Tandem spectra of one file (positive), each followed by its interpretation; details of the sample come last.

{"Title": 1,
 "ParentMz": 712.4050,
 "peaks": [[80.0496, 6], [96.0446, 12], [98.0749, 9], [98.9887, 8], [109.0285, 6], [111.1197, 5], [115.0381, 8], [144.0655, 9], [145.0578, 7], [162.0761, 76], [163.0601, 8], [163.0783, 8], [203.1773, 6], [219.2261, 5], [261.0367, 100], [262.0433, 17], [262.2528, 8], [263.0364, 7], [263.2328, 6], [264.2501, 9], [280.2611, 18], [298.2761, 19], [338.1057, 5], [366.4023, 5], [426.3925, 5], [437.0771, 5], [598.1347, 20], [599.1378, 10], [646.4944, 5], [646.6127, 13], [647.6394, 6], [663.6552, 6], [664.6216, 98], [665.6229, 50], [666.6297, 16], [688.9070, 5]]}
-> Small ions: 144.0655 C6H10NO3+, 80.0496 C5H6N+. No formula scored well. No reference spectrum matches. Elutes at 642 s.

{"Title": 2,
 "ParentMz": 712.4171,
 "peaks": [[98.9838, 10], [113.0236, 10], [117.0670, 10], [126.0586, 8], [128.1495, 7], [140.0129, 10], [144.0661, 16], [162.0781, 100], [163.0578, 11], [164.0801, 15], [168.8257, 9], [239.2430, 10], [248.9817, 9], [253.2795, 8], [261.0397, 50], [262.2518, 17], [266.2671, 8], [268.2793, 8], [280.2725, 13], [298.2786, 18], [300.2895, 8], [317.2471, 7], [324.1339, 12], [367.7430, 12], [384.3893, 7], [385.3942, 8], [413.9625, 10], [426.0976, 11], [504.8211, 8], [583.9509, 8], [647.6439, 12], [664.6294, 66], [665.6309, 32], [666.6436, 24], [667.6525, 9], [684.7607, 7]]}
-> Small ions: 144.0661 C6H10NO3+, 113.0236 C5H5O3+. No formula scored well. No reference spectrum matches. Elutes at 677 s.

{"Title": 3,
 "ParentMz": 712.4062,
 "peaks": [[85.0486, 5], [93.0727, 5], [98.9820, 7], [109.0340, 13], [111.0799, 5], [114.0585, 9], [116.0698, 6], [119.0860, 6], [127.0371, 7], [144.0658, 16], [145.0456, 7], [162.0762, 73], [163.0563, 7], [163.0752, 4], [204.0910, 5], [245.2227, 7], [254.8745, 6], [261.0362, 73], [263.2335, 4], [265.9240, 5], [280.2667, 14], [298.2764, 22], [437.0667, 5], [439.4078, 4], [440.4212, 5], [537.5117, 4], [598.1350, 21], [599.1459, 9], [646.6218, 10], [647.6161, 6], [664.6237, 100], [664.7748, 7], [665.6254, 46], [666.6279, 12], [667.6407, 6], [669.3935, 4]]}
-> Small ions: 144.0658 C6H10NO3+, 119.0860 C9H11+, 116.0698 C5H10NO2+. No formula scored well. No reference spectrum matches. Elutes at 610 s.

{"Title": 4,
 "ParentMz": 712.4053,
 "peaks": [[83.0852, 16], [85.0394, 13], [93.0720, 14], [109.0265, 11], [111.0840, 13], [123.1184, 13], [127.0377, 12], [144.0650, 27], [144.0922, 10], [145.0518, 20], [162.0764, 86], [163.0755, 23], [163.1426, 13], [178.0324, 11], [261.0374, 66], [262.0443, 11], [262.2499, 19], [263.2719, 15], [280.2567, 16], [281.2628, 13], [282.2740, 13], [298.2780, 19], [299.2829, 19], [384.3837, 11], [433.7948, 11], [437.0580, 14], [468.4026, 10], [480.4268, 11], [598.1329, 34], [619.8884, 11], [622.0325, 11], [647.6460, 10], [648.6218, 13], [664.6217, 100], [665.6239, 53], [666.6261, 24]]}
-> Small ions: 144.0650 C6H10NO3+, 85.0394 C3H5N2O+, 83.0852 C6H11+. No formula scored well. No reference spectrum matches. Elutes at 578 s.

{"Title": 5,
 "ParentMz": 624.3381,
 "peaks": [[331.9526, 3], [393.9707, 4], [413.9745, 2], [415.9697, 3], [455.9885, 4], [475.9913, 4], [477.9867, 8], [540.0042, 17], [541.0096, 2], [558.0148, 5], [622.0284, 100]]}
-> Best ion formula, uncertain: C32H50NO11+. The call may need more than this one scan. Much of the strong signal is not assigned to this ion. Elutes at 306 s.

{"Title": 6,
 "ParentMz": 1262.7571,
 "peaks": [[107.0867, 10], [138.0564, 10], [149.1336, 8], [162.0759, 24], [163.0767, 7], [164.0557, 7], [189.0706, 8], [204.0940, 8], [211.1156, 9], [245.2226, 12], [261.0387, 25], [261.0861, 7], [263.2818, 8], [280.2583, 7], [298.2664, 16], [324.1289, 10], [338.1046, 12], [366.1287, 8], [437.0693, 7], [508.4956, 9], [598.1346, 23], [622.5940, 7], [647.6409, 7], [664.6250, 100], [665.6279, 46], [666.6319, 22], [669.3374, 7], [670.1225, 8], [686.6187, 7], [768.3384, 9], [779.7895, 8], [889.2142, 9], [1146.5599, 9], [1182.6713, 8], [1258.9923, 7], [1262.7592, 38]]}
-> Small ions: 149.1336 C11H17+, 107.0867 C8H11+. No formula scored well. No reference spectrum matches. Elutes at 619 s.

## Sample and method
MS platform: maXis Impact
Sample: run type: blank; method: C18 reversed-phase, positive polarity, maXis Impact
Data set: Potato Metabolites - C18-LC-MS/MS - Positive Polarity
